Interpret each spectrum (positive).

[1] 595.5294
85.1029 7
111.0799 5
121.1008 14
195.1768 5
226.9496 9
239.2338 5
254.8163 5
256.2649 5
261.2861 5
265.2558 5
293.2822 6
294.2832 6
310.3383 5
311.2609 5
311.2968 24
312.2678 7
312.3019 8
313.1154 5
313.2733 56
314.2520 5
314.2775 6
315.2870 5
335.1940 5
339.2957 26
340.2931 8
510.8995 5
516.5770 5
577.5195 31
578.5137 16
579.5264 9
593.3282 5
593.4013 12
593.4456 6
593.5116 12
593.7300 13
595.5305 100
Best ion formula, uncertain: C37H71O5+. RT = 577 s.
Assigned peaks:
- 111.0799 C7H11O+
- 121.1008 C9H13+
- 311.2609 C19H35O3+
- 311.2968 C20H39O2+
- 313.2733 C19H37O3+
- 577.5195 C37H69O4+ (H2O lost)
- 595.5305 precursor

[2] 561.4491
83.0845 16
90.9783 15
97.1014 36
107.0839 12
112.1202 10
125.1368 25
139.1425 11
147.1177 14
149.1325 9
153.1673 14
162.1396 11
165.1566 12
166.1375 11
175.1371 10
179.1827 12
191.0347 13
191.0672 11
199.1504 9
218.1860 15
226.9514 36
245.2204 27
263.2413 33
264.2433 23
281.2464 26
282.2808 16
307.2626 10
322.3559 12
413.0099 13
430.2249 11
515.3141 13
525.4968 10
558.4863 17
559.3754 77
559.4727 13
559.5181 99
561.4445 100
Small ions: 149.1325 C11H17+, 147.1177 C11H15+, 97.1014 C7H13+. RT = 581 s

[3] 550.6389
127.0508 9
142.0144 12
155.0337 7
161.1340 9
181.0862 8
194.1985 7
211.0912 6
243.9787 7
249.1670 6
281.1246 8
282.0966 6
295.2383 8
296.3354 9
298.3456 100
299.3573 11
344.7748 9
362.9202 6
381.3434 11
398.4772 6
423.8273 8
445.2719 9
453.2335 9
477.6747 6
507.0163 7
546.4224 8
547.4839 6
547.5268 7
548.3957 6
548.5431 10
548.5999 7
Small ions: 161.1340 C12H17+, 142.0144 C5H4NO4+. RT = 584 s

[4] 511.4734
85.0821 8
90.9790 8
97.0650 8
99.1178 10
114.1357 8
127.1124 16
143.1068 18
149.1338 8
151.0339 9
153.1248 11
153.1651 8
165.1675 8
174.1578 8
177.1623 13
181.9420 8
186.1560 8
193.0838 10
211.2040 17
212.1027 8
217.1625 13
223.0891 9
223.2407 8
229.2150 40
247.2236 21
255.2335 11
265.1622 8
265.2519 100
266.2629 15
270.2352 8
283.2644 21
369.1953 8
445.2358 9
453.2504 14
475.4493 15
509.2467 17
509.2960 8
Best ion formula, uncertain: C32H63O4+. Class: Fatty Acyls. (p = 0.89). RT = 600 s.
Assigned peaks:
- 97.0650 C6H9O+
- 99.1178 C7H15+
- 127.1124 C8H15O+
- 143.1068 C8H15O2+
- 149.1338 C11H17+
- 153.1651 C11H21+
- 255.2335 C16H31O2+
- 265.2519 C18H33O+
- 283.2644 C18H35O2+

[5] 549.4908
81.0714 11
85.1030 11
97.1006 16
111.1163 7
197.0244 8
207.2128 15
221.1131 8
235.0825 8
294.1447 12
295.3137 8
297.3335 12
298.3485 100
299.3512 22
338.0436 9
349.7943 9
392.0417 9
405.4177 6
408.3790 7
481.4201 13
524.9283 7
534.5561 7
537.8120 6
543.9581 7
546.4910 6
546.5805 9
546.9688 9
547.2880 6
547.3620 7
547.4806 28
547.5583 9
Small ions: 111.1163 C8H15+, 97.1006 C7H13+, 81.0714 C6H9+. RT = 616 s

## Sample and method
Organism: Homo sapiens
Acquired on: impact
Extract: ethanol-water (9:1)
Material: feces
Clinical group: healthy
Time: day 0
Method: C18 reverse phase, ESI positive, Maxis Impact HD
Dataset: Malawi Legume Study
